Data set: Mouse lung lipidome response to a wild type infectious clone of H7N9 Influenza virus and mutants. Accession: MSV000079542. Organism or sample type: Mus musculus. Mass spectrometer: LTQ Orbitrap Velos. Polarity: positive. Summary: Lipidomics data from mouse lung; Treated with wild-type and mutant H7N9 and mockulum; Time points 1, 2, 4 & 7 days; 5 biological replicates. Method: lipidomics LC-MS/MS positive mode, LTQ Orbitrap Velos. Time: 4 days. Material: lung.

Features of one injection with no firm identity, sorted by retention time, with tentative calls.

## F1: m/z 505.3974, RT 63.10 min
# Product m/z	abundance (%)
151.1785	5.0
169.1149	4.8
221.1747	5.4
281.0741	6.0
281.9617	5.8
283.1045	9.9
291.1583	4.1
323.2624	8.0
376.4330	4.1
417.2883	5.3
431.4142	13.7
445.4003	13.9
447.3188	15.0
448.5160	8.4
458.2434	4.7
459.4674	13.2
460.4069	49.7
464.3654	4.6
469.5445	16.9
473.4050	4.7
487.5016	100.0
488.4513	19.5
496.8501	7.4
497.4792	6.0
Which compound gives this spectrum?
Reads as siloxane background ion. A better scan would help confirm this.

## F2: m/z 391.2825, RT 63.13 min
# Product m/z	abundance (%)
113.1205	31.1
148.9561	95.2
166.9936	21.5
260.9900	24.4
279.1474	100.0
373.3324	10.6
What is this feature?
Best ion formula, uncertain: C24H39O4+. A better scan would help confirm this. Much of the strong signal is not assigned to this ion.

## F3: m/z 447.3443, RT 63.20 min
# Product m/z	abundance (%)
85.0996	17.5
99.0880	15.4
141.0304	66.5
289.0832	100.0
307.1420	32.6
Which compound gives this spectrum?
Best ion formula, uncertain: C28H47O4+. Much of the strong signal is not assigned to this ion.

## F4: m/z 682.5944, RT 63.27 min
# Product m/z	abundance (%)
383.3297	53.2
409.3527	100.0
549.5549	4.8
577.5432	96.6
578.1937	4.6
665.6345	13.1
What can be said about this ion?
Composition C41H80NO6+; not identified further. A better scan would help confirm this.

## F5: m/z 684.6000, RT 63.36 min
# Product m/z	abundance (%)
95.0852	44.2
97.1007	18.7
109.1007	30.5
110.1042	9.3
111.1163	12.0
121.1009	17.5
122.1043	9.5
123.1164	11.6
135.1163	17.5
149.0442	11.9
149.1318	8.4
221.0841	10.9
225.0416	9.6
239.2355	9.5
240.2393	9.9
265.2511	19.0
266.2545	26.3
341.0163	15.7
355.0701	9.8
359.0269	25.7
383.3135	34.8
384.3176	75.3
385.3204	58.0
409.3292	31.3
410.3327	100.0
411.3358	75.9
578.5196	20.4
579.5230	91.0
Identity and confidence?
Reads as siloxane background ion. A better scan would help confirm this.

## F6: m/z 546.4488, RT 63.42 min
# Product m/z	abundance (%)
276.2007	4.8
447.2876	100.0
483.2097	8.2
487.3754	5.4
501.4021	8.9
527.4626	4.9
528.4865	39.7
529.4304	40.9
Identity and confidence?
Best ion formula, uncertain: C34H60NO4+. A better scan would help confirm this.

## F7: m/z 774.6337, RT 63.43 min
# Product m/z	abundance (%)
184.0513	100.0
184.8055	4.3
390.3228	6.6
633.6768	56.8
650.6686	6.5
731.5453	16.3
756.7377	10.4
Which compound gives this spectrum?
Best ion formula, uncertain: C44H89NO7P+. A better scan would help confirm this.

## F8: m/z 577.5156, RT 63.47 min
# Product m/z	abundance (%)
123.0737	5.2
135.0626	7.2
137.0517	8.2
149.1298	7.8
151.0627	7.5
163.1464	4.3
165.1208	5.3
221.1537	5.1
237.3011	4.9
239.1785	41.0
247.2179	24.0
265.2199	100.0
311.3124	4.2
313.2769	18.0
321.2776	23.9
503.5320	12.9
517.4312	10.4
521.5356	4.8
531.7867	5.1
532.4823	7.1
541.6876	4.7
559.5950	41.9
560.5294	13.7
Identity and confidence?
Best ion formula, uncertain: C37H69O4+.

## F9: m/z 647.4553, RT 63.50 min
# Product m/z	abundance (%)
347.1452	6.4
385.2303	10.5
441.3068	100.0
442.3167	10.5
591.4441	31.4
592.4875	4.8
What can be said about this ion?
Composition C42H64O3P+; not identified further. A better scan would help confirm this.

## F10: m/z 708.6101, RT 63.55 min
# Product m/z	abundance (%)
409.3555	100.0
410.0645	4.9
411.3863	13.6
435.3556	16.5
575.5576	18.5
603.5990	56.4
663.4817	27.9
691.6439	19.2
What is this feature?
Composition C43H82NO6+; not identified further. A better scan would help confirm this.

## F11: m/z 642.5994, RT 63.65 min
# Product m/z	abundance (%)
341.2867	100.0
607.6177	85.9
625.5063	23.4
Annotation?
Best ion formula, uncertain: C39H80NO5+. Much of the strong signal is not assigned to this ion.

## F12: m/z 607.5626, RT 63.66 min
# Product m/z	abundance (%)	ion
95.0853	42.9	C7H11+
97.1009	23.1	C7H13+
109.1008	30.2	C8H13+
111.1164	13.1	C8H15+
123.1163	19.2	C9H15+
125.1319	2.4	C9H17+
137.1319	9.3	C10H17+
151.1474	3.3	C11H19+
165.1630	2.0	C12H21+
249.2564	4.6	C18H33+
267.2669	15.4	C18H35O+
495.2621	2.4
607.5627	100.0	precursor
What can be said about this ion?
Composition C39H75O4+; not identified further.

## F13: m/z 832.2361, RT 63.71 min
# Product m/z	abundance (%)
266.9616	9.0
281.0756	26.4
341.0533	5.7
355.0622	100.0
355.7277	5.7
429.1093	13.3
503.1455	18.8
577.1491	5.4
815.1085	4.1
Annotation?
Reads as siloxane background ion. A better scan would help confirm this.

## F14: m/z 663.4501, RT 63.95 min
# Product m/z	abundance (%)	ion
439.2013	14.4	C26H32O4P+
495.2638	100.0	C30H40O4P+
551.3260	62.7	C34H48O4P+
607.3885	15.2	C38H56O4P+ (loss of C4H8)
Identity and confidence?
[M+H]+ of C42H63O4P, probably Tris(2,4-di-tert-butylphenyl)phosphate, CC(C)(C)c1ccc(OP(=O)(Oc2ccc(C(C)(C)C)cc2C(C)(C)C)Oc2ccc(C(C)(C)C)cc2C(C)(C)C)c(C(C)(C)C)c1.
Ranked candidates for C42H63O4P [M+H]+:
  Tris(2,4-di-tert-butylphenyl)phosphate, CC(C)(C)c1ccc(OP(=O)(Oc2ccc(C(C)(C)C)cc2C(C)(C)C)Oc2ccc(C(C)(C)C)cc2C(C)(C)C)c(C(C)(C)C)c1 (0.80)
  tris(3,5-ditert-butylphenyl) phosphate, CC(C)(C)c1cc(OP(=O)(Oc2cc(C(C)(C)C)cc(C(C)(C)C)c2)Oc2cc(C(C)(C)C)cc(C(C)(C)C)c2)cc(C(C)(C)C)c1 (0.04)
  none of these (0.16)

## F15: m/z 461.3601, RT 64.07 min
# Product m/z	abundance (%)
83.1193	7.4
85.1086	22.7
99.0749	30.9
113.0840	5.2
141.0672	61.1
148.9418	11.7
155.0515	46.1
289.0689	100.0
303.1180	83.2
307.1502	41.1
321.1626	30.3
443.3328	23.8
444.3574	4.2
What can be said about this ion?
Composition C29H49O4+; not identified further. A better scan would help confirm this. Much of the strong signal is not assigned to this ion.
